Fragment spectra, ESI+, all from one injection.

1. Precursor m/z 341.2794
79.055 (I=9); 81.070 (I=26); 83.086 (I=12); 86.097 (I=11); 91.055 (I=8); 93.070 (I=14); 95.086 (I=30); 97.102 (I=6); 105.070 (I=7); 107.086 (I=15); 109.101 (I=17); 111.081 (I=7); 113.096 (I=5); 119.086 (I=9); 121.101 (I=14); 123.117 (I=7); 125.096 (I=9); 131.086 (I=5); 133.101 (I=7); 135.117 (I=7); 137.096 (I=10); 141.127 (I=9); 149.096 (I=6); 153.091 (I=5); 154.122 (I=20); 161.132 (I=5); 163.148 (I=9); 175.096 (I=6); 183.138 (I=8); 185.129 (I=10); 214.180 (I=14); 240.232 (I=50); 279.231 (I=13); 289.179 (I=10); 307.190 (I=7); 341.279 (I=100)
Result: Ranked ion formulas (unconfirmed): C19H37N2O3+ (96% of fragment height). The first would be C19H36N2O3 as [M+H]+. Assuming C19H37N2O3+: peaks explained: 279.231 C18H31O2+, 240.232 C15H30NO+, 214.180 C12H24NO2+, 185.129 C9H17N2O2+, 183.138 C11H19O2+, 163.148 C12H19+, 161.132 C12H17+, 154.122 C9H16NO+, 153.091 C9H13O2+, 149.096 C10H13O+, 141.127 C9H17O+, 137.096 C9H13O+, 135.117 C10H15+, 131.086 C10H11+, 125.096 C8H13O+, 123.117 C9H15+, 121.101 C9H13+, 119.086 C9H11+, 113.096 C7H13O+, 111.081 C7H11O+, 109.101 C8H13+, 107.086 C8H11+, 105.070 C8H9+, 97.102 C7H13+, 95.086 C7H11+, 93.070 C7H9+, 91.055 C7H7+, 86.097 C5H12N+, 83.086 C6H11+, 81.070 C6H9+, 79.055 C6H7+. Elutes at 261 s.

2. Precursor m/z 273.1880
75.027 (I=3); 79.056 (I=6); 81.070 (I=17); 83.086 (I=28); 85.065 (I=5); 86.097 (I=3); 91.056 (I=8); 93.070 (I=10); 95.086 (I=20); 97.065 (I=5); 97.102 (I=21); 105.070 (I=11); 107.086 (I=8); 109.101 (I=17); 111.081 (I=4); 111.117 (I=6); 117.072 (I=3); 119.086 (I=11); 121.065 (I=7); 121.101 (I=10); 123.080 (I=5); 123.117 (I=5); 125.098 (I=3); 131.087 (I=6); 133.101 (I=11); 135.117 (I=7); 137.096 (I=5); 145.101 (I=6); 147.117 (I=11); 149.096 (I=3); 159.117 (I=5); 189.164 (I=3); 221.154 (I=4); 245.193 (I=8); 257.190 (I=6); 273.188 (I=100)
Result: Mass differences fit CO to 245.193. Fragments with one fitting formula: 123.117 C9H15+, 111.117 C8H15+, 111.081 C7H11O+, 109.101 C8H13+, 97.102 C7H13+, 97.065 C6H9O+, 95.086 C7H11+, 85.065 C5H9O+, 83.086 C6H11+, 81.070 C6H9+. Elutes at 262 s.

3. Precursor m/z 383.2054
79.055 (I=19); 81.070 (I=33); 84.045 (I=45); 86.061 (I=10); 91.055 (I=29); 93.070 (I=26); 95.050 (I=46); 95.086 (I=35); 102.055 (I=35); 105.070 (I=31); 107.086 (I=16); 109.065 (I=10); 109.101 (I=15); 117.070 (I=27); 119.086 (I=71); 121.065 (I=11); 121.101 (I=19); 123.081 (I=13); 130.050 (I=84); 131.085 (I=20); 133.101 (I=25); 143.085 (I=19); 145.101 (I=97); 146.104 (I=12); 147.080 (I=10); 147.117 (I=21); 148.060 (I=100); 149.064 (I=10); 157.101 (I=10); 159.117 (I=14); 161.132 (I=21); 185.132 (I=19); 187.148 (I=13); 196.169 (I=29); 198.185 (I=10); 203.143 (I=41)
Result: C20H31O7+; most likely C20H30O7 as [M+H]+. No structure assigned. Elutes at 266 s.
Fragment ions: 79.055 C6H7+; 81.070 C6H9+; 91.055 C7H7+; 93.070 C7H9+; 95.050 C6H7O+; 95.086 C7H11+; 105.070 C8H9+; 107.086 C8H11+; 109.065 C7H9O+; 109.101 C8H13+; 117.070 C9H9+; 119.086 C9H11+; 121.065 C8H9O+; 121.101 C9H13+; 123.081 C8H11O+; 131.085 C10H11+; 143.085 C11H11+; 145.101 C11H13+; 147.080 C10H11O+; 147.117 C11H15+; 157.101 C12H13+; 159.117 C12H15+; 161.132 C12H17+; 185.132 C14H17+ (C6H14O7 lost); 187.148 C14H19+ (C6H12O7 lost); 203.143 C14H19O+ (C6H12O6 lost)

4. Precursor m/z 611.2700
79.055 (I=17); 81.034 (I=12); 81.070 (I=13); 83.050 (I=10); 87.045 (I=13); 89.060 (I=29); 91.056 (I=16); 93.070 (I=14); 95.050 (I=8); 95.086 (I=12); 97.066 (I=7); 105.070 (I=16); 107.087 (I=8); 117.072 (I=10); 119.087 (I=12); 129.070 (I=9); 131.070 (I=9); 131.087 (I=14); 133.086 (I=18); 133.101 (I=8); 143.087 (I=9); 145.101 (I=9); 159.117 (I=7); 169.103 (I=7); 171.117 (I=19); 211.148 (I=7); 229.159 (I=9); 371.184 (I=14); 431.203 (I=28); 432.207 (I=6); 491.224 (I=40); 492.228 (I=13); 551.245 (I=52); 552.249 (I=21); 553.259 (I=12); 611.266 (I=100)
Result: Best ion formula, uncertain: C28H44NaO13+. Elutes at 269 s.
Fragment ions: 79.055 C6H7+; 81.034 C5H5O+; 81.070 C6H9+; 83.050 C5H7O+; 87.045 C4H7O2+; 89.060 C4H9O2+; 93.070 C7H9+; 95.050 C6H7O+; 95.086 C7H11+; 105.070 C8H9+; 129.070 C10H9+; 131.070 C6H11O3+; 145.101 C11H13+; 159.117 C12H15+; 171.117 C13H15+; 211.148 C16H19+; 229.159 C16H21O+; 371.184 C20H28NaO5+; 431.203 C22H32NaO7+ (C6H12O6 lost); 491.224 C24H36NaO9+ (C4H8O4 lost); 551.245 C26H40NaO11+ (C2H4O2 lost); 611.266 precursor

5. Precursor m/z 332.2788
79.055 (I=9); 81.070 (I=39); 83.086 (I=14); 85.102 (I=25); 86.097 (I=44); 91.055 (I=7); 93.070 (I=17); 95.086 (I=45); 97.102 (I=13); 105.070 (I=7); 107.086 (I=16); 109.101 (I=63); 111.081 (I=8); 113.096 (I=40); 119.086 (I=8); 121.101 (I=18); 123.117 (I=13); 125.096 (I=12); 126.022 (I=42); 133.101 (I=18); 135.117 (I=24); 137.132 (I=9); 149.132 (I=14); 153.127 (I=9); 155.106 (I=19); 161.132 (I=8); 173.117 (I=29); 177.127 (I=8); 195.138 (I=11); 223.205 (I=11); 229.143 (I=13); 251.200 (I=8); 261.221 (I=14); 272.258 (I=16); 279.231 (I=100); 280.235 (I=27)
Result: Best ion formula, uncertain: C18H38NO4+. Elutes at 270 s.
Fragment ions: 79.055 C6H7+; 81.070 C6H9+; 83.086 C6H11+; 85.102 C6H13+; 91.055 C7H7+; 93.070 C7H9+; 95.086 C7H11+; 97.102 C7H13+; 105.070 C8H9+; 107.086 C8H11+; 109.101 C8H13+; 111.081 C7H11O+; 113.096 C7H13O+; 119.086 C9H11+; 121.101 C9H13+; 123.117 C9H15+; 125.096 C8H13O+; 135.117 C10H15+ (C8H23NO4 lost); 137.132 C10H17+ (C8H21NO4 lost); 149.132 C11H17+ (C7H21NO4 lost); 153.127 C10H17O+ (C8H21NO3 lost); 155.106 C9H15O2+ (C9H23NO2 lost); 161.132 C12H17+ (C6H21NO4 lost); 173.117 C9H17O3+ (C9H21NO lost); 177.127 C12H17O+ (C6H21NO3 lost); 223.205 C15H27O+ (C3H11NO3 lost); 251.200 C16H27O2+ (C2H11NO2 lost); 261.221 C18H29O+ (H9NO3 lost); 272.258 C16H34NO2+ (C2H4O2 lost); 279.231 C18H31O2+ (2 H2O + NH3 lost)

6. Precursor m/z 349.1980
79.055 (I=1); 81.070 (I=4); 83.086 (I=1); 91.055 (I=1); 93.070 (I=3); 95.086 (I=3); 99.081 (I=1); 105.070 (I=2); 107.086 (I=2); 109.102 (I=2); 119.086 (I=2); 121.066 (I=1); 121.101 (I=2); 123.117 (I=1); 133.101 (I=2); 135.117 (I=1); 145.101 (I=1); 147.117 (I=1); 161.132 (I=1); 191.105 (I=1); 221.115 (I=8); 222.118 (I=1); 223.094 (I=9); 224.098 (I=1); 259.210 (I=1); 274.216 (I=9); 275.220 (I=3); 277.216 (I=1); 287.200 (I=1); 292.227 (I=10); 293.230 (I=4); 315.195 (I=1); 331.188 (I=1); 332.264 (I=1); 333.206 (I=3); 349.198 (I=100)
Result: C18H30NaO5+; most likely C18H30O5 as [M+Na]+. No structure assigned. Elutes at 270 s.
Fragment ions: 79.055 C6H7+; 81.070 C6H9+; 83.086 C6H11+; 91.055 C7H7+; 93.070 C7H9+; 95.086 C7H11+; 99.081 C6H11O+; 105.070 C8H9+; 107.086 C8H11+; 109.102 C8H13+; 119.086 C9H11+; 121.101 C9H13+; 123.117 C9H15+; 135.117 C10H15+; 145.101 C11H13+; 147.117 C11H15+; 161.132 C12H17+ (C6H13NaO5 lost); 191.105 C10H16NaO2+ (C8H14O3 lost); 221.115 C11H18NaO3+ (C7H12O2 lost); 223.094 C10H16NaO4+ (C8H14O lost); 287.200 C17H28NaO2+ (CH2O3 lost); 331.188 C18H28NaO4+ (H2O lost); 349.198 precursor

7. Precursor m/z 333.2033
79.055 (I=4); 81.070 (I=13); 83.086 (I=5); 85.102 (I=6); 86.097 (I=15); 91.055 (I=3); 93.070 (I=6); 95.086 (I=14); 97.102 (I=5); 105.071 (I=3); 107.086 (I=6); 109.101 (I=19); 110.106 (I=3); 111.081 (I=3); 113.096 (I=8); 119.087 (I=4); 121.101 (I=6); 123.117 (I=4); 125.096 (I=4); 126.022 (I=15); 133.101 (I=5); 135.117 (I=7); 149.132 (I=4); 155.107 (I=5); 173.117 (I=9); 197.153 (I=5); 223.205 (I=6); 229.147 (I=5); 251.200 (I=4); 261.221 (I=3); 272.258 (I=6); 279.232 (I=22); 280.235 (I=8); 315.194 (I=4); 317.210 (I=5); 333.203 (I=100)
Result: Mass differences fit H2O to 315.194. Fragments with one fitting formula: 149.132 C11H17+, 135.117 C10H15+, 123.117 C9H15+, 121.101 C9H13+, 109.101 C8H13+, 107.086 C8H11+, 97.102 C7H13+, 95.086 C7H11+, 93.070 C7H9+, 91.055 C7H7+, 86.097 C5H12N+, 85.102 C6H13+, 83.086 C6H11+, 81.070 C6H9+, 79.055 C6H7+. Often a marker: 86.097 (leucine or isoleucine immonium); isomers are possible. Elutes at 271 s.

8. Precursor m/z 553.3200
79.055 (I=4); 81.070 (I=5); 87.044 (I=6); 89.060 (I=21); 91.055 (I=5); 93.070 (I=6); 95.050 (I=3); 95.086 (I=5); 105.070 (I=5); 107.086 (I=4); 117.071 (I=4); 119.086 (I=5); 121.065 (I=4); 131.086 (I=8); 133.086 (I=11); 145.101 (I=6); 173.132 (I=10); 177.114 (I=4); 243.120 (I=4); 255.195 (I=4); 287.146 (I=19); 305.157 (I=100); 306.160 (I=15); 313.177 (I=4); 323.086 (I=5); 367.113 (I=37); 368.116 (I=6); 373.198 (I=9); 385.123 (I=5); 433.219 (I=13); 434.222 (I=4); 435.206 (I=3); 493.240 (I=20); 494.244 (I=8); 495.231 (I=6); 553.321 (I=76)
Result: Fragments with one fitting formula: 173.132 C13H17+, 145.101 C11H13+, 131.086 C10H11+, 119.086 C9H11+, 105.070 C8H9+, 93.070 C7H9+, 91.055 C7H7+, 89.060 C4H9O2+, 87.044 C4H7O2+, 81.070 C6H9+. Often a marker: 89.060 (polyethylene glycol unit); isomers are possible. Elutes at 278 s.

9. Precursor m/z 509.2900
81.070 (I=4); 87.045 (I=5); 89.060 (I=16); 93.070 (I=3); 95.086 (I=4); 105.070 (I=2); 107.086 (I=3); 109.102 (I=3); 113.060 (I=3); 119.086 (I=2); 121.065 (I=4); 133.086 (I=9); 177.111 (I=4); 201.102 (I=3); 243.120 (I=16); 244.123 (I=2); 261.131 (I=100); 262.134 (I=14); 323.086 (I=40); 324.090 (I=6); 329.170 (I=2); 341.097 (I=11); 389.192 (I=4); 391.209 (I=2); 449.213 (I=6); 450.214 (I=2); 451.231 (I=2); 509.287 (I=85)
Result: Fragments with one fitting formula: 89.060 C4H9O2+, 87.045 C4H7O2+. Often a marker: 89.060 (polyethylene glycol unit); isomers are possible. Elutes at 279 s.

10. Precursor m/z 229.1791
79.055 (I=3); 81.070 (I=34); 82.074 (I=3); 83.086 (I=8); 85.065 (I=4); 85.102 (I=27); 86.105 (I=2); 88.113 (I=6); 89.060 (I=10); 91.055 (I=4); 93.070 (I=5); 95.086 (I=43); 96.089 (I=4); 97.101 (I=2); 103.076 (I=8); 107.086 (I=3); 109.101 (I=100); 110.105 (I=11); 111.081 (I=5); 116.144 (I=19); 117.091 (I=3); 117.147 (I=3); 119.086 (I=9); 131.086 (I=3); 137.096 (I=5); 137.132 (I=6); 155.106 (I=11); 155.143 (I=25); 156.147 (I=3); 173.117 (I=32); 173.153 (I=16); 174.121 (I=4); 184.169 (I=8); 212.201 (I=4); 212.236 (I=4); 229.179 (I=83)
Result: Likely the lipid MG 10:0 (C13H26O4, [M+H-H2O]+). Elutes at 283 s.
Fragment ions: 81.070 C6H9+ (C7H16O3 lost); 83.086 C6H11+ (C7H14O3 lost); 85.065 C5H9O+ (C8H16O2 lost); 85.102 C6H13+ (C7H12O3 lost); 93.070 C7H9+ (C6H16O3 lost); 95.086 C7H11+ (C6H14O3 lost); 103.076 C5H11O2+ (C8H14O lost); 109.101 C8H13+ (C5H12O3 lost); 111.081 C7H11O+ (C6H14O2 lost); 119.086 C9H11+ (C4H14O3 lost); 137.132 C10H17+ (C3H8O3 lost); 155.106 C9H15O2+ (C4H10O lost); 155.143 C10H19O+ (C3H6O2 lost); 173.117 C9H17O3+ (C4H8 lost); 173.153 C10H21O2+ (C3H4O lost); 229.179 precursor

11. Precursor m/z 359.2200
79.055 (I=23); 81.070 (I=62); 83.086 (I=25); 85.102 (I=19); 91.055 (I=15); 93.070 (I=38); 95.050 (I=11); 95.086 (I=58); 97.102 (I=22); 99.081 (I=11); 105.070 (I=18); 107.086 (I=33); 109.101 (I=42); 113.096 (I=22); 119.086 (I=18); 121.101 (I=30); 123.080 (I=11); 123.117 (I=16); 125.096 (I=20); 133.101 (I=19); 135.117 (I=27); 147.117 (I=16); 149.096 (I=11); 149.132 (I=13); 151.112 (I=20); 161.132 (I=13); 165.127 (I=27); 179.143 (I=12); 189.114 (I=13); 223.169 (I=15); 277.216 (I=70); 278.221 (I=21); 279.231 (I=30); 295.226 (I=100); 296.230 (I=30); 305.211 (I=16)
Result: Best ion formula, uncertain: C22H31O4+. A better scan would help confirm this. Elutes at 283 s.
Fragment ions: 79.055 C6H7+; 81.070 C6H9+; 83.086 C6H11+; 85.102 C6H13+; 91.055 C7H7+; 93.070 C7H9+; 95.050 C6H7O+; 95.086 C7H11+; 97.102 C7H13+; 99.081 C6H11O+; 105.070 C8H9+; 107.086 C8H11+; 109.101 C8H13+; 113.096 C7H13O+; 119.086 C9H11+; 121.101 C9H13+; 123.080 C8H11O+; 123.117 C9H15+; 125.096 C8H13O+; 135.117 C10H15+; 147.117 C11H15+; 149.096 C10H13O+; 149.132 C11H17+; 151.112 C10H15O+; 161.132 C12H17+ (C10H14O4 lost); 165.127 C11H17O+ (C11H14O3 lost); 179.143 C12H19O+ (C10H12O3 lost); 223.169 C14H23O2+ (C8H8O2 lost); 277.216 C18H29O2+ (C4H2O2 lost); 305.211 C19H29O3+ (C3H2O lost)

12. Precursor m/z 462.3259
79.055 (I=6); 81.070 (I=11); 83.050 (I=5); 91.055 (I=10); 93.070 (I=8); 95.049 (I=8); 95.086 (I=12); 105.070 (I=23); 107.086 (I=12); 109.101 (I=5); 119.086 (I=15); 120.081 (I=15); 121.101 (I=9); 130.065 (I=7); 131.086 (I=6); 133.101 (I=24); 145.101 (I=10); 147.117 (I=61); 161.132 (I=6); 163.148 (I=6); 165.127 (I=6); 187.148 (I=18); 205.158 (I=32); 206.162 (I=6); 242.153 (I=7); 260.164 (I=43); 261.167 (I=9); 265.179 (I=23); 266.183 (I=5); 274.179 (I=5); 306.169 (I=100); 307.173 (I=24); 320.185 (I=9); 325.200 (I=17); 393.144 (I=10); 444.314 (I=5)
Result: Fragments with one fitting formula: 163.148 C12H19+, 161.132 C12H17+, 147.117 C11H15+, 145.101 C11H13+, 131.086 C10H11+, 130.065 C9H8N+, 121.101 C9H13+, 120.081 C8H10N+, 119.086 C9H11+, 109.101 C8H13+, 107.086 C8H11+, 105.070 C8H9+, 95.086 C7H11+, 95.049 C6H7O+, 93.070 C7H9+, 91.055 C7H7+, 83.050 C5H7O+, 81.070 C6H9+, 79.055 C6H7+. Elutes at 283 s.

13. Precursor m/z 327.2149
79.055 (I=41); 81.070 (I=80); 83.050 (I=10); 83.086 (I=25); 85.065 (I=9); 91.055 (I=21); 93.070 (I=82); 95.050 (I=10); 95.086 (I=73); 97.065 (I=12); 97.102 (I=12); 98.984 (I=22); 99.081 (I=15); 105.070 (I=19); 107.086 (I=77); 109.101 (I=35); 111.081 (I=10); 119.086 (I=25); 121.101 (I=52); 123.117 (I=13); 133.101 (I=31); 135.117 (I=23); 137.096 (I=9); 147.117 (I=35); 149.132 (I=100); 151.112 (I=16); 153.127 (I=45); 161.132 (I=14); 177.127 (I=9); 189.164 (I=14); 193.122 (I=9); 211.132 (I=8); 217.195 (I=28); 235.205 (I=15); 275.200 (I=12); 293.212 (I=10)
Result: Best ion formula, uncertain: C18H31O5+. This ion alone may not settle the call. Elutes at 288 s.
Fragment ions: 79.055 C6H7+; 81.070 C6H9+; 83.050 C5H7O+; 83.086 C6H11+; 85.065 C5H9O+; 91.055 C7H7+; 93.070 C7H9+; 95.050 C6H7O+; 95.086 C7H11+; 97.065 C6H9O+; 97.102 C7H13+; 99.081 C6H11O+; 105.070 C8H9+; 107.086 C8H11+; 109.101 C8H13+; 111.081 C7H11O+; 119.086 C9H11+; 121.101 C9H13+; 123.117 C9H15+; 135.117 C10H15+ (C8H16O5 lost); 137.096 C9H13O+ (C9H18O4 lost); 147.117 C11H15+ (C7H16O5 lost); 149.132 C11H17+ (C7H14O5 lost); 151.112 C10H15O+ (C8H16O4 lost); 153.127 C10H17O+ (C8H14O4 lost); 161.132 C12H17+ (C6H14O5 lost); 177.127 C12H17O+ (C6H14O4 lost); 189.164 C14H21+ (C4H10O5 lost); 193.122 C12H17O2+ (C6H14O3 lost); 211.132 C12H19O3+ (C6H12O2 lost); 217.195 C16H25+ (C2H6O5 lost); 235.205 C16H27O+ (C2H4O4 lost)

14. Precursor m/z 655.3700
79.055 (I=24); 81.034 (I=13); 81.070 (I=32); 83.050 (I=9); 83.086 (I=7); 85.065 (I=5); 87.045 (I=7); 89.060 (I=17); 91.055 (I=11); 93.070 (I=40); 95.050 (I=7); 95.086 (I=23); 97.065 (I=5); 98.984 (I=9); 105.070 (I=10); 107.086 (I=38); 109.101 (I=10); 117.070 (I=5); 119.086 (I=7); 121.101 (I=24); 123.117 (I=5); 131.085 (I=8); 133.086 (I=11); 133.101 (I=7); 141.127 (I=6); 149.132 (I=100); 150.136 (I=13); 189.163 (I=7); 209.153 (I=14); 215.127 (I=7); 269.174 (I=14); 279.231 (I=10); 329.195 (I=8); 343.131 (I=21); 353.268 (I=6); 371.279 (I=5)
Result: Fragments with one fitting formula: 149.132 C11H17+, 131.085 C10H11+, 123.117 C9H15+, 121.101 C9H13+, 119.086 C9H11+, 117.070 C9H9+, 109.101 C8H13+, 107.086 C8H11+, 105.070 C8H9+, 97.065 C6H9O+, 95.086 C7H11+, 95.050 C6H7O+, 93.070 C7H9+, 91.055 C7H7+, 89.060 C4H9O2+, 87.045 C4H7O2+, 83.086 C6H11+, 83.050 C5H7O+, 81.070 C6H9+, 81.034 C5H5O+, 79.055 C6H7+. Often a marker: 89.060 (polyethylene glycol unit); isomers are possible. Elutes at 289 s.

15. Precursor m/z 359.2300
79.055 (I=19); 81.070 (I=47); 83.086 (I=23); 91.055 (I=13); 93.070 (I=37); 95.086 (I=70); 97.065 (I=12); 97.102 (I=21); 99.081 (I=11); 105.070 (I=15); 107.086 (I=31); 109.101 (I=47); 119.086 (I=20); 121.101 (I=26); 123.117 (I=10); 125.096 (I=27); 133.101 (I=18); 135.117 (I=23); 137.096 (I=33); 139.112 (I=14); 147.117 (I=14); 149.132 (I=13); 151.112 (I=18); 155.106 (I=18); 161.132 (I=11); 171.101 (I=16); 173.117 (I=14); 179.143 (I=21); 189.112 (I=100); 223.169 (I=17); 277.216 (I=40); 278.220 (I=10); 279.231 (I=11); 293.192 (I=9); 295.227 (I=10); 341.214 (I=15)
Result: Fragments with one fitting formula: 161.132 C12H17+, 149.132 C11H17+, 147.117 C11H15+, 135.117 C10H15+, 123.117 C9H15+, 121.101 C9H13+, 119.086 C9H11+, 109.101 C8H13+, 107.086 C8H11+, 105.070 C8H9+, 99.081 C6H11O+, 97.102 C7H13+, 97.065 C6H9O+, 95.086 C7H11+, 93.070 C7H9+, 91.055 C7H7+, 83.086 C6H11+, 81.070 C6H9+, 79.055 C6H7+. Elutes at 290 s.

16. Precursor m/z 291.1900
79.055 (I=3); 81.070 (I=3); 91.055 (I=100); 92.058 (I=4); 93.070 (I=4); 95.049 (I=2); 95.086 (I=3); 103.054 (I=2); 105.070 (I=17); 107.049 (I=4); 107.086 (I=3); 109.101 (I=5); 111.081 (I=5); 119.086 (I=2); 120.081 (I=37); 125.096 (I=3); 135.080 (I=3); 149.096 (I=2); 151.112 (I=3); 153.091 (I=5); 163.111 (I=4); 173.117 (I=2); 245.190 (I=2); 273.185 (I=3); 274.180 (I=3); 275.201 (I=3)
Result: Fragments with one fitting formula: 120.081 C8H10N+, 109.101 C8H13+, 105.070 C8H9+, 91.055 C7H7+. Often a marker: 120.081 (phenylalanine immonium), 91.055 (benzyl or tropylium); isomers are possible. Ranked ion formulas (unconfirmed): C13H27N2O5+ (90% of fragment height). Elutes at 290 s.

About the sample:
Organism: Homo sapiens
Mass spectrometer: Q Exactive
Preparation in this study: Dry skin swabs extracted and analysed by LC-MS on a Q Exactive; injection and extraction blanks included.
This injection: clinical group: post rupture; time: 16 days since placement; material: skin swab, left hip (dry swab)
Title: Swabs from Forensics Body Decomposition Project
